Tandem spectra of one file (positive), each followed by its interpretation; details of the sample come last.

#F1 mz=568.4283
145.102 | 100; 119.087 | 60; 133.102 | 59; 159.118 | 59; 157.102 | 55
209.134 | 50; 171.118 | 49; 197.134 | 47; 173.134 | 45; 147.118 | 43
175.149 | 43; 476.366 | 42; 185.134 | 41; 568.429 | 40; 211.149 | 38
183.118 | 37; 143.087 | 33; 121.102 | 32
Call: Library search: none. No confident formula. Low-mass fragments fit 173.134 C13H17+, 171.118 C13H15+, 159.118 C12H15+, 157.102 C12H13+, 147.118 C11H15+, 145.102 C11H13+, 143.087 C11H11+, 133.102 C10H13+, 121.102 C9H13+, 119.087 C9H11+. RT 580 s.

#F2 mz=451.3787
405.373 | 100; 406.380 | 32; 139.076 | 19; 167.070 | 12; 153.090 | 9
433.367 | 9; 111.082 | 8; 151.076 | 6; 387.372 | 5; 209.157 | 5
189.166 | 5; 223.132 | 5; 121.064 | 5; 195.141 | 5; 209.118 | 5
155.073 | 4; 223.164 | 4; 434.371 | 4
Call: Best ion formula, uncertain: C28H51O4+. This scan alone may not settle the call. RT 582 s.

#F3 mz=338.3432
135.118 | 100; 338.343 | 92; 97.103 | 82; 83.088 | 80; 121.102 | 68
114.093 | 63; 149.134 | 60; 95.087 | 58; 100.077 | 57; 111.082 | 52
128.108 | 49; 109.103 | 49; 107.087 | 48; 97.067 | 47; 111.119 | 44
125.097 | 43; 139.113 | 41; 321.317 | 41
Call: Likely formula C22H43NO ([M+H]+, ion C22H44NO+). RT 584 s.
Peak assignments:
  95.087: C7H11+
  97.067: C6H9O+
  100.077: C5H10NO+
  107.087: C8H11+
  109.103: C8H13+
  111.082: C7H11O+
  114.093: C6H12NO+
  121.102: C9H13+
  125.097: C8H13O+
  128.108: C7H14NO+
  135.118: C10H15+
  139.113: C9H15O+
  149.134: C11H17+
  321.317: C22H41O+ (NH3 lost)
  338.343: C22H44NO+ precursor

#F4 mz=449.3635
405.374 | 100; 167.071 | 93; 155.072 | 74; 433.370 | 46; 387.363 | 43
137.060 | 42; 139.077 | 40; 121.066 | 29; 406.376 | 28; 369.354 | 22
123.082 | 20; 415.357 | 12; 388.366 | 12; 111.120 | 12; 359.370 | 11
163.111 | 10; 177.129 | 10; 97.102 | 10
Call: Best ion formula, uncertain: C28H49O4+. RT 587 s.
Peak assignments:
  97.102: C7H13+
  121.066: C8H9O+
  123.082: C8H11O+
  139.077: C8H11O2+
  155.072: C8H11O3+
  167.071: C9H11O3+
  177.129: C12H17O+
  359.370: C26H47+ (C2H2O4 lost)
  369.354: C27H45+ (CH4O4 lost)
  387.363: C27H47O+ (CH2O3 lost)
  405.374: C27H49O2+ (CO2 lost)

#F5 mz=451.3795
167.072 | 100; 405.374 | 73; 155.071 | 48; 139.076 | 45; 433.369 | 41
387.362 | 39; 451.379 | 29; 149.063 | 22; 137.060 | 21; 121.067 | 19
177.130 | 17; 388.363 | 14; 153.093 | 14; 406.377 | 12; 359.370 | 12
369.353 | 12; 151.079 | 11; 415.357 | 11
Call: Best ion formula, uncertain: C28H51O4+. RT 589 s.
Peak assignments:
  137.060: C8H9O2+
  139.076: C8H11O2+
  153.093: C9H13O2+
  155.071: C8H11O3+
  167.072: C9H11O3+
  359.370: C26H47+ (C2H4O4 lost)
  369.353: C27H45+ (CH6O4 lost)
  405.374: C27H49O2+ (CH2O2 lost)
  433.369: C28H49O3+ (H2O lost)
  451.379: C28H51O4+ precursor

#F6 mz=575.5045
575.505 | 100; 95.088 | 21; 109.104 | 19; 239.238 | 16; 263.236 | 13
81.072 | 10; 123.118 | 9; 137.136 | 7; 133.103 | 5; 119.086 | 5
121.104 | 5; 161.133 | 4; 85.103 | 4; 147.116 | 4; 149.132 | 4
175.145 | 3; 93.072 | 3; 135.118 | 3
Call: Best ion formula, uncertain: C37H67O4+. The call may need more than this one scan. RT 595 s.

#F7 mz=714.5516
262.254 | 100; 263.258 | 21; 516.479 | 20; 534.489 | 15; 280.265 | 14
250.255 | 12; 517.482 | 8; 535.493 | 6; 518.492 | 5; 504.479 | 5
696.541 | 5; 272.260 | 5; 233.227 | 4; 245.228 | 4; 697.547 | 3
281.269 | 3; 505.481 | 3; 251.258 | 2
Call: Tentatively the lipid HexCer 34:2;O3 (C40H75NO9, [M+H]+). RT 596 s.
Peak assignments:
  250.255: C17H32N+
  262.254: C18H32N+
  272.260: C16H34NO2+
  280.265: C18H34NO+
  504.479: C33H62NO2+
  534.489: C34H64NO3+

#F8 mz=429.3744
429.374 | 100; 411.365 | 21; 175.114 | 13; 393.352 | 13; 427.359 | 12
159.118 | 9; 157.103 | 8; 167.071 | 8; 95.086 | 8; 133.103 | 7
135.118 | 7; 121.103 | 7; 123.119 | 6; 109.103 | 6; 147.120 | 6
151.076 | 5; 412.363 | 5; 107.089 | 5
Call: Likely formula C29H48O2 ([M+H]+, ion C29H49O2+). RT 597 s.
Peak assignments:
  95.086: C7H11+
  109.103: C8H13+
  121.103: C9H13+
  123.119: C9H15+
  133.103: C10H13+
  135.118: C10H15+
  151.076: C9H11O2+
  157.103: C12H13+
  159.118: C12H15+
  175.114: C12H15O+
  411.365: C29H47O+ (H2O lost)
  429.374: C29H49O2+ precursor
Chance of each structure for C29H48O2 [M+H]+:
  CCC(CCC(C)C1CCC2C3C(=O)C=C4CC(O)CCC4(C)C3CCC12C)C(C)C (0.35)
  CCC(CCC(C)C1CCC2C3CC(O)=C4CC(=O)CCC4(C)C3CCC12C)C(C)C (0.15)
  CCC(CCC(C)C1CCC2C3C(C=O)=C4CC(O)CCC4(C)C3CCC12C)C(C)C (0.10)
  CCC(CCC(C)C1CCC2C3C(=O)C(=O)C4CCCCC4(C)C3CCC12C)C(C)C (0.04)
  something else (0.36)

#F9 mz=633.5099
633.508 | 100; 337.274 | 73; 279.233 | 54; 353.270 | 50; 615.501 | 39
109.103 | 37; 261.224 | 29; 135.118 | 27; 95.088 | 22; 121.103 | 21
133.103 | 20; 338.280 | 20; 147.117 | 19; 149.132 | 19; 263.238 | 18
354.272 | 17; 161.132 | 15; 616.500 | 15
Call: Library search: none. Candidate ion formulas, none certain: C37H70NaO6+, score 0.50. Neutral losses: H2O to 615.501. Low-mass fragments fit 147.117 C11H15+, 135.118 C10H15+, 133.103 C10H13+, 121.103 C9H13+, 109.103 C8H13+. RT 603 s.

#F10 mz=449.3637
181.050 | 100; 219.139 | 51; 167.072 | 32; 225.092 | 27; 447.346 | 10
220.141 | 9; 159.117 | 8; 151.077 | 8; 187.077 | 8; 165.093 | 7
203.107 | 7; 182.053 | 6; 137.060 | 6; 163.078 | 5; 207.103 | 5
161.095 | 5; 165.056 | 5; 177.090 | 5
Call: Best ion formula, uncertain: C28H49O4+. RT 603 s.
Peak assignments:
  137.060: C8H9O2+
  151.077: C9H11O2+
  159.117: C12H15+
  165.056: C9H9O3+
  167.072: C9H11O3+
  181.050: C9H9O4+
  187.077: C12H11O2+
  207.103: C12H15O3+
  219.139: C14H19O2+

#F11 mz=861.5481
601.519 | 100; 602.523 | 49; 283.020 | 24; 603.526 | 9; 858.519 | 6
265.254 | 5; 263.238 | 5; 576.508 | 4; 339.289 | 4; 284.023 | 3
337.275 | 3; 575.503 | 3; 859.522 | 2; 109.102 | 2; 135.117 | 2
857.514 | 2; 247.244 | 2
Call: Likely formula C45H81O13P ([M+H]+, ion C45H82O13P+). RT 603 s.
Peak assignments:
  263.238: C18H31O+
  265.254: C18H33O+

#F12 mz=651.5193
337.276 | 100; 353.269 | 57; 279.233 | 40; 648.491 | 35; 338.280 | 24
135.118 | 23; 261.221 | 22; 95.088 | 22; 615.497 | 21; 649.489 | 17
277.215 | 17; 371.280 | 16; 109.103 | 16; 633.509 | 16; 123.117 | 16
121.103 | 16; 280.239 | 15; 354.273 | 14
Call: Best ion formula, uncertain: C37H72NaO7+. Another ion of the same compound would help confirm this. RT 605 s.
Peak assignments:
  109.103: C8H13+
  121.103: C9H13+
  123.117: C9H15+
  135.118: C10H15+
  261.221: C16H30NaO+
  277.215: C16H30NaO2+
  371.280: C19H40NaO5+
  633.509: C37H70NaO6+ (H2O lost)

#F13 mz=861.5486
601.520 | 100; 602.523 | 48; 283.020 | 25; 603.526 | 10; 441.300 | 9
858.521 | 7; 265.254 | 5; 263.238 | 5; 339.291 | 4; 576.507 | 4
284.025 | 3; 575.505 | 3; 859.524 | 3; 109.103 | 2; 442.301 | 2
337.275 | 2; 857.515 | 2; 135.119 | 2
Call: Best ion formula, uncertain: C45H82O13P+. RT 605 s.

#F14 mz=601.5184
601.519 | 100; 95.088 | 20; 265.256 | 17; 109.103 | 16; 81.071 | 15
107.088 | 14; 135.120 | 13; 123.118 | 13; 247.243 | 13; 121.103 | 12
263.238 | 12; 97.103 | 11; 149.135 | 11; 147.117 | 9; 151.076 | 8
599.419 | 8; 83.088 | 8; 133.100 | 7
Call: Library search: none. No confident formula. Low-mass fragments fit 149.135 C11H17+, 123.118 C9H15+, 121.103 C9H13+, 109.103 C8H13+, 81.071 C6H9+. RT 607 s.

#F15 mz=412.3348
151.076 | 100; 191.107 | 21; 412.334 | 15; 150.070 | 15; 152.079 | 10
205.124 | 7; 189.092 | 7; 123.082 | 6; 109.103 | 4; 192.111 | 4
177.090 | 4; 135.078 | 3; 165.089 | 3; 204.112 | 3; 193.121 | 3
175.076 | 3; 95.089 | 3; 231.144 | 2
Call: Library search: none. Candidate ion formulas, none certain: C24H47NO2P+, score 0.13. Low-mass fragments fit 123.082 C8H11O+. RT 607 s.

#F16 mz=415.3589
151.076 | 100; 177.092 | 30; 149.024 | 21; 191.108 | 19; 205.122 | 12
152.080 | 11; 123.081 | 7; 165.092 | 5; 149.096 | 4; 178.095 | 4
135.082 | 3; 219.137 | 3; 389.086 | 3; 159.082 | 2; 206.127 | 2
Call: Best ion formula, uncertain: C28H47O2+. RT 614 s.
Peak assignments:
  123.081: C8H11O+
  149.096: C10H13O+
  151.076: C9H11O2+
  165.092: C10H13O2+
  177.092: C11H13O2+
  191.108: C12H15O2+
Chance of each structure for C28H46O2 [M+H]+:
  CC(C)=CCCC(C)CCCC(C)CCCC1(C)CCc2cc(O)c(C)c(C)c2O1 (0.28)
  CC(C)=CCCC(C)CCCC(C)CCCC1(C)CCc2c(C)c(O)cc(C)c2O1 (0.13)
  something else (0.59)

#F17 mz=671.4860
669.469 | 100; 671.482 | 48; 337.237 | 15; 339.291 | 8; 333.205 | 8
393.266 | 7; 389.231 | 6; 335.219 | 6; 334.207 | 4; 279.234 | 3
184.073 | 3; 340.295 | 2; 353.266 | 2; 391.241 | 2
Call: Best ion formula, uncertain: C39H68NaO7+. This scan alone may not settle the call. RT 615 s.

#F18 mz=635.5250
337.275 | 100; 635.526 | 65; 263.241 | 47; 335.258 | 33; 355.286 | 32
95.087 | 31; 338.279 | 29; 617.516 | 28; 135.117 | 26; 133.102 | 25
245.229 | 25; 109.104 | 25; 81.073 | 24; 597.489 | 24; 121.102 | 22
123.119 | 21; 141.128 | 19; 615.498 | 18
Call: Best ion formula, uncertain: C39H71O6+. RT 618 s.
Peak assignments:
  95.087: C7H11+
  121.102: C9H13+
  133.102: C10H13+
  135.117: C10H15+
  141.128: C9H17O+
  245.229: C18H29+
  337.275: C21H37O3+
  355.286: C21H39O4+
  617.516: C39H69O5+ (H2O lost)
  635.526: C39H71O6+ precursor

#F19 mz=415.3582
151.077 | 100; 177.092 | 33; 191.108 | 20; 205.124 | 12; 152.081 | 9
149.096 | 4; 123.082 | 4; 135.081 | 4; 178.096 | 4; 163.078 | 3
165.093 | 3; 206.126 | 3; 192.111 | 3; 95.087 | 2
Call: Best ion formula, uncertain: C28H47O2+. RT 619 s.
Peak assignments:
  123.082: C8H11O+
  135.081: C9H11O+
  151.077: C9H11O2+
  177.092: C11H13O2+
  191.108: C12H15O2+
  205.124: C13H17O2+
Chance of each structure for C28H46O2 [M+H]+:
  CC(C)=CCCC(C)CCCC(C)CCCC1(C)CCc2cc(O)c(C)c(C)c2O1 (0.28)
  CC(C)=CCCC(C)CCCC(C)CCCC1(C)CCc2c(C)c(O)cc(C)c2O1 (0.13)
  something else (0.59)

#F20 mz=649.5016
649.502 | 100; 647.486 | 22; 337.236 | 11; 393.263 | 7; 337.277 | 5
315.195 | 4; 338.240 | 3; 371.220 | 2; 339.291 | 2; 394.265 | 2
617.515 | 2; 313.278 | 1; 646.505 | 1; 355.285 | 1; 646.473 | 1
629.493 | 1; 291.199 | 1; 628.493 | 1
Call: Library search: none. Candidate ion formulas, none certain: C34H69N2O9+, score 0.08. RT 619 s.

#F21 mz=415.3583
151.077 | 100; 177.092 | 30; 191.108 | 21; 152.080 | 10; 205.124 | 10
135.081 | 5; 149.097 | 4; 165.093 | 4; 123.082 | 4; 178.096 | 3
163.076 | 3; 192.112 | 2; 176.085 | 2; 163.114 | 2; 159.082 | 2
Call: Best ion formula, uncertain: C28H47O2+. RT 620 s.
Peak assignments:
  135.081: C9H11O+
  149.097: C10H13O+
  151.077: C9H11O2+
  177.092: C11H13O2+
  191.108: C12H15O2+
  205.124: C13H17O2+
Chance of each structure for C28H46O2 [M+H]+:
  CC(C)=CCCC(C)CCCC(C)CCCC1(C)CCc2cc(O)c(C)c(C)c2O1 (0.28)
  CC(C)=CCCC(C)CCCC(C)CCCC1(C)CCc2c(C)c(O)cc(C)c2O1 (0.13)
  something else (0.59)

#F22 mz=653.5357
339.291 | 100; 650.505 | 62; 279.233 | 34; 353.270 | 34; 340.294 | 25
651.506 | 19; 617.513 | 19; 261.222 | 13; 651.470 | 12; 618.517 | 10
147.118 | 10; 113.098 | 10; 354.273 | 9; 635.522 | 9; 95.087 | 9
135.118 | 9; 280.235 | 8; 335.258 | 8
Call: Best ion formula, uncertain: C39H73O7+. Another ion of the same compound would help confirm this. RT 622 s.
Peak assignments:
  95.087: C7H11+
  113.098: C7H13O+
  135.118: C10H15+
  147.118: C11H15+
  261.222: C18H29O+
  279.233: C18H31O2+
  339.291: C21H39O3+
  353.270: C21H37O4+

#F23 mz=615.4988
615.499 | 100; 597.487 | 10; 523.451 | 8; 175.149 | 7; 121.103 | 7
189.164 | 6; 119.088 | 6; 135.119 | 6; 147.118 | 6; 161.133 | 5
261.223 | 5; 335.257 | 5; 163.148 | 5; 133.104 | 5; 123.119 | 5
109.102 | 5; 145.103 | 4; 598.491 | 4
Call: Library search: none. No confident formula. Low-mass fragments fit 147.118 C11H15+, 145.103 C11H13+, 123.119 C9H15+, 121.103 C9H13+, 109.102 C8H13+. RT 626 s.

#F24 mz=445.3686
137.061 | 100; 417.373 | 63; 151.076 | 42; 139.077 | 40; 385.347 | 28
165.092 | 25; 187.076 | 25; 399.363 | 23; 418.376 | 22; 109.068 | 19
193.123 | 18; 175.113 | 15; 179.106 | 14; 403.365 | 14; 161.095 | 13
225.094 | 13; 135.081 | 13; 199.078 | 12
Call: Best ion formula, uncertain: C29H49O3+. RT 626 s.
Peak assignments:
  135.081: C9H11O+
  137.061: C8H9O2+
  139.077: C8H11O2+
  151.076: C9H11O2+
  165.092: C10H13O2+
  175.113: C12H15O+
  187.076: C12H11O2+
  193.123: C12H17O2+
  399.363: C28H47O+ (CH2O2 lost)

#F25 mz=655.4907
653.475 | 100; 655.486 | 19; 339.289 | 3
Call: Best ion formula, uncertain: C39H68NaO6+. This scan alone may not settle the call. RT 628 s.

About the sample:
Source given for the study: food metagenome
Instrument: maXis
Preparation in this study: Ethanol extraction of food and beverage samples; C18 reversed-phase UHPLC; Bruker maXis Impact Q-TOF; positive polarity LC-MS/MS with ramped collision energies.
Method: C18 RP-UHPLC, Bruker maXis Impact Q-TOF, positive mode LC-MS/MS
Material: food and beverage
Extract: ethanol
Data set: Global Foodomics dataset 3500
